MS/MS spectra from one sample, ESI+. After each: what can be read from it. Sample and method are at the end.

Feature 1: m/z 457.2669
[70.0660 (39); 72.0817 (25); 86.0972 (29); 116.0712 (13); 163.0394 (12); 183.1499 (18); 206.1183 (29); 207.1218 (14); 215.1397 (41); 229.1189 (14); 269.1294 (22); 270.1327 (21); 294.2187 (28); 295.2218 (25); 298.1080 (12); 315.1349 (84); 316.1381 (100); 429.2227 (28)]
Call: Likely formula C21H36N4O7 ([M+H]+, ion C21H37N4O7+). (p = 0.94). Elutes at 10.5 min.
Assigned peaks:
70.0660 C4H8N+
72.0817 C4H10N+
86.0972 C5H12N+
116.0712 C5H10NO2+
163.0394 C9H7O3+
183.1499 C10H19N2O+
206.1183 C12H16NO2+
215.1397 C10H19N2O3+
229.1189 C10H17N2O4+
270.1327 C11H18N4O4+•
294.2187 C16H28N3O2+

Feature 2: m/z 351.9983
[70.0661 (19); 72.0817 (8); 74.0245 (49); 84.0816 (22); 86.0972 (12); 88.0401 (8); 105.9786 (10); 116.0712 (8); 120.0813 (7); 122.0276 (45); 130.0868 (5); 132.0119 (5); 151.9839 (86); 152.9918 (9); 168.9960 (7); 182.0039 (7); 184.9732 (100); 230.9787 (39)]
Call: Ranked ion formulas (unconfirmed): C14H11ClN3O2S2+ (score 0.56, explains 87%). If right, neutral C14H10ClN3O2S2, [M+H]+. Under C14H11ClN3O2S2+: peaks explained: 184.9732 C7H5O2S2+, 151.9839 C3H6NO2S2+, 132.0119 C4H6NO2S+, 105.9786 C2H4NS2+, 88.0401 C3H6NO2+, 74.0245 C2H4NO2+. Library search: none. Elutes at 10.6 min.

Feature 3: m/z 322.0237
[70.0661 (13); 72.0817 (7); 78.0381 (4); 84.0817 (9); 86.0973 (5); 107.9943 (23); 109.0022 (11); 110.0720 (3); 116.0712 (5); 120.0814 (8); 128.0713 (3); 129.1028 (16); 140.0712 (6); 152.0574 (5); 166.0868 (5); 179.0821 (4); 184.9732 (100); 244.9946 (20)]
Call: Small ions: 140.0712 C7H10NO2+, 120.0814 C8H10N+, 84.0817 C5H10N+, 72.0817 C4H10N+, 70.0661 C4H8N+. Ranked ion formulas (unconfirmed): C10H12NO9S+ (score 0.25, explains 68%); C10H13F3KNO3P+ (score 0.11, explains 84%). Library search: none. Elutes at 10.5 min.

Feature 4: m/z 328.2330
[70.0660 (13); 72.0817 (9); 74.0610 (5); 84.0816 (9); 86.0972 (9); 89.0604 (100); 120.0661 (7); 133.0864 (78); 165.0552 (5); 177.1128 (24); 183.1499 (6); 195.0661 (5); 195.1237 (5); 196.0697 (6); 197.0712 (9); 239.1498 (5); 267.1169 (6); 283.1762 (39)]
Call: Likely formula C14H30O7 ([M+NH4]+, ion C14H34NO7+). Class: Organooxygen compounds. (p = 0.85). Elutes at 10.5 min.
Assigned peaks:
89.0604 C4H9O2+
133.0864 C6H13O3+
177.1128 C8H17O4+
195.1237 C8H19O5+
239.1498 C10H23O6+
283.1762 C12H27O7+
Ranked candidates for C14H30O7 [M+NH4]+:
CCOCCOCCOCCOCCOCCOCCO, p=0.35
something else, p=0.65

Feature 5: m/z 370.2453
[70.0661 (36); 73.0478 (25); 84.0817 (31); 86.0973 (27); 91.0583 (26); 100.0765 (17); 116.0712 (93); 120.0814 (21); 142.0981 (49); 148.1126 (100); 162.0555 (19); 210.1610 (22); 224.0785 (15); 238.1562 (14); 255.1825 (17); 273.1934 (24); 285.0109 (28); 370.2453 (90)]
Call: Small ions: 148.1126 C10H14N+, 142.0981 C6H12N3O+, 120.0814 C8H10N+, 116.0712 C5H10NO2+, 100.0765 C5H10NO+, 86.0973 C5H12N+, 84.0817 C5H10N+, 70.0661 C4H8N+. Commonly read as 120.0814 (phenylalanine immonium), 86.0973 (leucine or isoleucine immonium), 84.0817 (lysine or pipecolate immonium), though other structures fit. Ranked ion formulas (unconfirmed): C17H32N5O4+ (score 0.13, explains 78%). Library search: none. Elutes at 10.6 min.

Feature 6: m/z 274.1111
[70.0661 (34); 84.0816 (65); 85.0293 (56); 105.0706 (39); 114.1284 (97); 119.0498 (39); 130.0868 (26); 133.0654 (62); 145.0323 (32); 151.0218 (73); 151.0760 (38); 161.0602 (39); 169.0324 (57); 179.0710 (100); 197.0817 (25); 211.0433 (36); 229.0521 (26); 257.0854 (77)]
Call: Mass differences fit NH3 to 257.0854. Ranked ion formulas (unconfirmed): C12H20NO4S+ (score 0.89, explains 86%). Under C12H20NO4S+: peaks explained: 257.0854 C12H17O4S+, 211.0433 C10H11O3S+, 197.0817 C10H13O4+, 179.0710 C10H11O3+, 169.0324 C8H9O2S+, 161.0602 C10H9O2+, 151.0760 C9H11O2+, 145.0323 C6H9O2S+, 133.0654 C9H9O+, 119.0498 C8H7O+, 105.0706 C8H9+, 85.0293 C4H5O2+. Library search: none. Elutes at 10.5 min.

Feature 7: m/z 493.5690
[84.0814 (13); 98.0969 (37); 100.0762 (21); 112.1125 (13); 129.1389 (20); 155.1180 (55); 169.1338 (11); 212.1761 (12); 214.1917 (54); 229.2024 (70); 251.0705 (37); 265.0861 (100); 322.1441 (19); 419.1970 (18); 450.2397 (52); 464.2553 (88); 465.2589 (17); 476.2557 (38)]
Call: Small ions: 129.1389 C7H17N2+, 112.1125 C7H14N+, 100.0762 C5H10NO+, 98.0969 C6H12N+, 84.0814 C5H10N+. No confident formula. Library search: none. Elutes at 10.5 min.

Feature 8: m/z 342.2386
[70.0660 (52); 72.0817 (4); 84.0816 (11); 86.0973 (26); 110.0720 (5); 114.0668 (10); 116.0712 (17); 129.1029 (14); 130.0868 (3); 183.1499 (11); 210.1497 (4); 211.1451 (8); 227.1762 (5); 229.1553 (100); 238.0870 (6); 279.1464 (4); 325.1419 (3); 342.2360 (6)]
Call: Likely formula C17H31N3O4 ([M+H]+, ion C17H32N3O4+). Class: Carboxylic acids and derivatives. (p = 0.97). Elutes at 10.6 min.
Assigned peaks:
70.0660 C4H8N+
72.0817 C4H10N+
84.0816 C5H10N+
86.0973 C5H12N+
110.0720 C5H8N3+
114.0668 C4H8N3O+
116.0712 C5H10NO2+
129.1029 C6H13N2O+
183.1499 C10H19N2O+
210.1497 C12H20NO2+
211.1451 C11H19N2O2+
227.1762 C12H23N2O2+
229.1553 C11H21N2O3+
Ranked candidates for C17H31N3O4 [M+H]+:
diprotin A, CCC(C)C(N)C(=O)N1CCCC1C(=O)NC(C(=O)O)C(C)CC, p=0.13
Ile-Leu-Pro, CCC(C)C(N)C(=O)NC(CC(C)C)C(=O)N1CCCC1C(=O)O, p=0.05
Ile-Ile-Pro, CCC(C)C(N)C(=O)NC(C(=O)N1CCCC1C(=O)O)C(C)CC, p=0.04
something else, p=0.78

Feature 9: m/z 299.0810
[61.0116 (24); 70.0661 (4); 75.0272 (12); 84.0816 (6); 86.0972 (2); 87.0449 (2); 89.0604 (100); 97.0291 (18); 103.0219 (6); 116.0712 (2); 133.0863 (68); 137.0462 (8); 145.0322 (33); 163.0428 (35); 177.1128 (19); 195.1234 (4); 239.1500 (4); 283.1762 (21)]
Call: Likely 5'-Methylthioinosine, CSCC1OC(n2cnc3c(=O)[nH]cnc32)C(O)C1O or a close isomer (C11H14N4O4S, [M+H]+). Class: 5'-deoxyribonucleosides. (p = 0.89). Elutes at 10.5 min.
Assigned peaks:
61.0116 C2H5S+
75.0272 C3H7S+
84.0816 C5H10N+
89.0604 C4H9O2+
97.0291 C5H5O2+
103.0219 C4H7OS+
137.0462 C5H5N4O+
145.0322 C6H9O2S+
163.0428 C6H11O3S+
Ranked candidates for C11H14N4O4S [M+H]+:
5'-Methylthioinosine, CSCC1OC(n2cnc3c(=O)[nH]cnc32)C(O)C1O, p=0.33
CSC1OC(Cn2cnc3c(=O)[nH]cnc32)C(O)C1O, p=0.05
something else, p=0.62

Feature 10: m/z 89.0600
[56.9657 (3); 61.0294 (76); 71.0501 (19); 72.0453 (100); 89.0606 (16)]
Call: Likely formula C4H8O2 ([M+H]+, ion C4H9O2+). Elutes at 10.6 min.

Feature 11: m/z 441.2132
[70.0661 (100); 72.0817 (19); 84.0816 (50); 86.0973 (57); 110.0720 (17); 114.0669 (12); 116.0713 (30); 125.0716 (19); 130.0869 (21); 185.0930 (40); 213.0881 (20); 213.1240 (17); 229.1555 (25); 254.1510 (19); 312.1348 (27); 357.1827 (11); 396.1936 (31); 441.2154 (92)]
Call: Mass differences fit CH3NO to 396.1936. Small ions: 130.0869 C6H12NO2+, 125.0716 C6H9N2O+, 116.0713 C5H10NO2+, 114.0669 C4H8N3O+, 110.0720 C5H8N3+, 86.0973 C5H12N+, 84.0816 C5H10N+, 72.0817 C4H10N+, 70.0661 C4H8N+. Commonly read as 110.0720 (histidine immonium), 86.0973 (leucine or isoleucine immonium), 84.0816 (lysine or pipecolate immonium), though other structures fit. No confident formula. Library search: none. Elutes at 10.5 min.

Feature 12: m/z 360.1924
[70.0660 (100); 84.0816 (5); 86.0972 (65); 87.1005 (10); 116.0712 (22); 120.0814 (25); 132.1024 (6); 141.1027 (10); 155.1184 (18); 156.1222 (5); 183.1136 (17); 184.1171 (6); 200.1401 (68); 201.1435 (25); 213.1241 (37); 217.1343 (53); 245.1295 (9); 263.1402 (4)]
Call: Tentatively Phe-Pro-Pro, NC(Cc1ccccc1)C(=O)N1CCCC1C(=O)N1CCCC1C(=O)O or a related isomer (C19H25N3O4, [M+H]+). Class: Polypeptides. (p = 0.67). Elutes at 10.5 min.
Assigned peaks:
70.0660 C4H8N+
84.0816 C5H10N+
86.0972 C5H12N+
116.0712 C5H10NO2+
120.0814 C8H10N+
132.1024 C6H14NO2+
141.1027 C7H13N2O+
155.1184 C8H15N2O+
183.1136 C9H15N2O2+
200.1401 C9H18N3O2+
213.1241 C10H17N2O3+
217.1343 C13H17N2O+
245.1295 C14H17N2O2+
263.1402 C14H19N2O3+
Ranked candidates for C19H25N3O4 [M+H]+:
Phe-Pro-Pro, NC(Cc1ccccc1)C(=O)N1CCCC1C(=O)N1CCCC1C(=O)O, p=0.67
something else, p=0.33

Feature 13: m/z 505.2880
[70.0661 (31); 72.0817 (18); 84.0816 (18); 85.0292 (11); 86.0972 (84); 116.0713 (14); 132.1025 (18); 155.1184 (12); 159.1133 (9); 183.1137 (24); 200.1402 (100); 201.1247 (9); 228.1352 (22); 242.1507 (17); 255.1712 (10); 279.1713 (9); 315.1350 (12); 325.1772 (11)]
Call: Small ions: 132.1025 C6H14NO2+, 116.0713 C5H10NO2+, 86.0972 C5H12N+, 85.0292 C4H5O2+, 84.0816 C5H10N+, 72.0817 C4H10N+, 70.0661 C4H8N+. Commonly read as 86.0972 (leucine or isoleucine immonium), 84.0816 (lysine or pipecolate immonium), 70.0661 (proline immonium), though other structures fit. Ranked ion formulas (unconfirmed): C22H41N4O9+ (score 0.17, explains 96%). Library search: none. Elutes at 10.6 min.

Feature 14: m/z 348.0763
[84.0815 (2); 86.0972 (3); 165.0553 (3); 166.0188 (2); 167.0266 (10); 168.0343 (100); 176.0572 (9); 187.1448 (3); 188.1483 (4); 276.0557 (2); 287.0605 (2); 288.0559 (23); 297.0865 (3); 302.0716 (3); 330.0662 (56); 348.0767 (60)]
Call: Mass differences fit H2O to 330.0662, C2H4O2 to 288.0559. No confident formula. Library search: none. Elutes at 10.6 min.

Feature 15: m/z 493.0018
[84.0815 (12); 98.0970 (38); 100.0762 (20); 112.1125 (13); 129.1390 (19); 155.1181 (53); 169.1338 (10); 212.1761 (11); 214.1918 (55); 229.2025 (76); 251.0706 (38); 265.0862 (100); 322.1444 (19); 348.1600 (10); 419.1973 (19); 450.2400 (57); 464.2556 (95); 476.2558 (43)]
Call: Small ions: 129.1390 C7H17N2+, 112.1125 C7H14N+, 100.0762 C5H10NO+, 98.0970 C6H12N+, 84.0815 C5H10N+. No confident formula. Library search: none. Elutes at 10.5 min.

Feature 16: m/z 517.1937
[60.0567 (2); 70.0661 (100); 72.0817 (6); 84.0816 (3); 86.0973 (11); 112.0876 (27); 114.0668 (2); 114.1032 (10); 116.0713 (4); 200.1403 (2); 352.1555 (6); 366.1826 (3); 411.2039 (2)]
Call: Small ions: 114.1032 C5H12N3+, 112.0876 C5H10N3+, 86.0973 C5H12N+, 72.0817 C4H10N+, 70.0661 C4H8N+. Commonly read as 70.0661 (proline immonium), though other structures fit. Ranked ion formulas (unconfirmed): C24H29N4O9+ (score 0.08, explains 100%). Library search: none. Elutes at 10.5 min.

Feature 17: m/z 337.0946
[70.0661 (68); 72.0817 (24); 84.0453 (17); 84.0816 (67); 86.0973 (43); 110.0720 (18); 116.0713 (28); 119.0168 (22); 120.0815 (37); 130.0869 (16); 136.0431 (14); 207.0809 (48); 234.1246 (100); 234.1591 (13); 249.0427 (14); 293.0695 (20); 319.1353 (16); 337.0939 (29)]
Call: Small ions: 130.0869 C6H12NO2+, 120.0815 C8H10N+, 116.0713 C5H10NO2+, 110.0720 C5H8N3+, 86.0973 C5H12N+, 84.0816 C5H10N+, 84.0453 C4H6NO+, 72.0817 C4H10N+, 70.0661 C4H8N+. Commonly read as 120.0815 (phenylalanine immonium), 110.0720 (histidine immonium), 86.0973 (leucine or isoleucine immonium), though other structures fit. No confident formula. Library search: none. Elutes at 10.6 min.

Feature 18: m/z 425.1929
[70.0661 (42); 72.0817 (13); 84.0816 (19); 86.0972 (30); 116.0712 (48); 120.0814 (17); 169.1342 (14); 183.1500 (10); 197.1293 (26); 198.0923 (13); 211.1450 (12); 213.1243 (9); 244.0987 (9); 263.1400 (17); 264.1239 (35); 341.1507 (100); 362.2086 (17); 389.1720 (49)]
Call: Likely formula C20H28N2O8 ([M+H]+, ion C20H29N2O8+). Class: Carboxylic acids and derivatives. (p = 0.85). Elutes at 10.6 min.
Assigned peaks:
70.0661 C4H8N+
72.0817 C4H10N+
84.0816 C5H10N+
86.0972 C5H12N+
116.0712 C5H10NO2+
120.0814 C8H10N+
169.1342 C9H17N2O+
183.1500 C10H19N2O+
197.1293 C10H17N2O2+
198.0923 C13H12NO+
211.1450 C11H19N2O2+
213.1243 C10H17N2O3+
244.0987 C14H14NO3+
263.1400 C14H19N2O3+
264.1239 C14H18NO4+
341.1507 C19H21N2O4+
389.1720 C20H25N2O6+
Ranked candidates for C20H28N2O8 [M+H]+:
O=C(CNC(Cc1ccccc1)C(=O)N1CCCC1C(=O)O)C(O)C(O)C(O)CO (in silico), p=0.12
O=C(O)C1CCCN1C(=O)C(Cc1ccccc1)NCC1(O)OC(CO)C(O)C1O (in silico), p=0.04
something else, p=0.84

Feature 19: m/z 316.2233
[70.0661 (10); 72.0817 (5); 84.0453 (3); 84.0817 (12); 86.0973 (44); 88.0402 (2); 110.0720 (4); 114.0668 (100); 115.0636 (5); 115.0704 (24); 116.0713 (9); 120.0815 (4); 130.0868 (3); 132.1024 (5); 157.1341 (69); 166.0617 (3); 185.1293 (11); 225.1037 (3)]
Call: Small ions: 157.1341 C8H17N2O+, 114.0668 C4H8N3O+, 86.0973 C5H12N+, 84.0817 C5H10N+, 70.0661 C4H8N+. Commonly read as 86.0973 (leucine or isoleucine immonium), though other structures fit. Ranked ion formulas (unconfirmed): C15H30N3O4+ (score 0.25, explains 90%). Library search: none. Elutes at 10.5 min.

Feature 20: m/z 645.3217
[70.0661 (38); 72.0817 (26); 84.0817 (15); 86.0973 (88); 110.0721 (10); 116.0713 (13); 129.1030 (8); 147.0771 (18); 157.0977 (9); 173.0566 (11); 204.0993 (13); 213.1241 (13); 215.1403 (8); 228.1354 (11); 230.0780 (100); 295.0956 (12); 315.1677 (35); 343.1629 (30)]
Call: Small ions: 173.0566 C6H9N2O4+, 147.0771 C5H11N2O3+, 129.1030 C6H13N2O+, 116.0713 C5H10NO2+, 110.0721 C5H8N3+, 86.0973 C5H12N+, 84.0817 C5H10N+, 72.0817 C4H10N+, 70.0661 C4H8N+. Commonly read as 86.0973 (leucine or isoleucine immonium), 84.0817 (lysine or pipecolate immonium), 70.0661 (proline immonium), though other structures fit. No confident formula. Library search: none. Elutes at 10.5 min.

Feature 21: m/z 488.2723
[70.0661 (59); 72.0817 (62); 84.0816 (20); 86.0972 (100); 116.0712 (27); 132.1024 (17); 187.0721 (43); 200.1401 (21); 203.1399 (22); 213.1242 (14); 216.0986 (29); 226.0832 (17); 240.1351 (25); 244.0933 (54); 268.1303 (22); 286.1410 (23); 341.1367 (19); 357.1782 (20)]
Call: Likely formula C21H37N5O8 ([M+H]+, ion C21H38N5O8+). A better scan would help confirm this. (p = 0.81). Elutes at 10.5 min.
Assigned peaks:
70.0661 C4H8N+
72.0817 C4H10N+
84.0816 C5H10N+
86.0972 C5H12N+
116.0712 C5H10NO2+
132.1024 C6H14NO2+
187.0721 C7H11N2O4+
200.1401 C9H18N3O2+
203.1399 C9H19N2O3+
213.1242 C10H17N2O3+
216.0986 C8H14N3O4+
226.0832 C9H12N3O4+
240.1351 C11H18N3O3+
244.0933 C9H14N3O5+
268.1303 C12H18N3O4+
286.1410 C12H20N3O5+
341.1367 C15H21N2O7+
357.1782 C15H25N4O6+

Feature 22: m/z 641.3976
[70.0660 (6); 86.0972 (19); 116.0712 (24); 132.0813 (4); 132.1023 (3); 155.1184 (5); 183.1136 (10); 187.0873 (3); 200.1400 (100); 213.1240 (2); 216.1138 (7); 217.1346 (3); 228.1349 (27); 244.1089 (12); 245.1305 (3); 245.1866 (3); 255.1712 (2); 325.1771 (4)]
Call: Small ions: 116.0712 C5H10NO2+, 86.0972 C5H12N+, 70.0660 C4H8N+. Commonly read as 86.0972 (leucine or isoleucine immonium), though other structures fit. No confident formula. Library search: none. Elutes at 10.6 min.

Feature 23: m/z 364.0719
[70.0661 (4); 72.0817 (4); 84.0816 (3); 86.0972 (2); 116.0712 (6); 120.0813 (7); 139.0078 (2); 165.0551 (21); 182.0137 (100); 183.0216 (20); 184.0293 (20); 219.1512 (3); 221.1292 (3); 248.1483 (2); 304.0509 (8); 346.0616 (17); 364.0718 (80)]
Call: Mass differences fit H2O to 346.0616. Small ions: 120.0813 C8H10N+, 116.0712 C5H10NO2+. No confident formula. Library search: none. Elutes at 10.6 min.

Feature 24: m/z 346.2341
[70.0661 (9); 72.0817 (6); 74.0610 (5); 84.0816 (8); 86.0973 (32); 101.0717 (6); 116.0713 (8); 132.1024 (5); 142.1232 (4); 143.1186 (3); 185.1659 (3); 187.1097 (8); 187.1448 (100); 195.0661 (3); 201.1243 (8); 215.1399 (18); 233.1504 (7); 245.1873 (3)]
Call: Likely formula C16H31N3O5 ([M+H]+, ion C16H32N3O5+). A better scan would help confirm this. (p = 0.92). Elutes at 10.6 min.
Assigned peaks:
70.0661 C4H8N+
72.0817 C4H10N+
74.0610 C3H8NO+
84.0816 C5H10N+
86.0973 C5H12N+
101.0717 C4H9N2O+
116.0713 C5H10NO2+
132.1024 C6H14NO2+
142.1232 C8H16NO+
187.1097 C8H15N2O3+
187.1448 C9H19N2O2+
201.1243 C9H17N2O3+
215.1399 C10H19N2O3+
233.1504 C10H21N2O4+

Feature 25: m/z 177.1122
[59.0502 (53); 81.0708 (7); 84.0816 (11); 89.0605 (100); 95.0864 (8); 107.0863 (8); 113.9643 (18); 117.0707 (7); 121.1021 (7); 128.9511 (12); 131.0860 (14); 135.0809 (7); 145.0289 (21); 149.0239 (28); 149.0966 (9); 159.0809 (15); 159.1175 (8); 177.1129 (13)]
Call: Possibly a dimer of the ion at 89.0605. Small ions: 89.0605 C4H9O2+, 84.0816 C5H10N+. Commonly read as 89.0605 (polyethylene glycol unit), though other structures fit. No confident formula. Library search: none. Elutes at 10.6 min.

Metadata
Source given for the study: C57BL/6
MS platform: Q-Exactive
Study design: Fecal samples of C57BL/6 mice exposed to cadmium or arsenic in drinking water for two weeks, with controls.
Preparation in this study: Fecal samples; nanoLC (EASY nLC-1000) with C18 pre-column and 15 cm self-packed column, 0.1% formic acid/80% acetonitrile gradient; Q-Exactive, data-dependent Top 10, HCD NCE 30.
Method: nanoLC Q-Exactive positive DDA
Study: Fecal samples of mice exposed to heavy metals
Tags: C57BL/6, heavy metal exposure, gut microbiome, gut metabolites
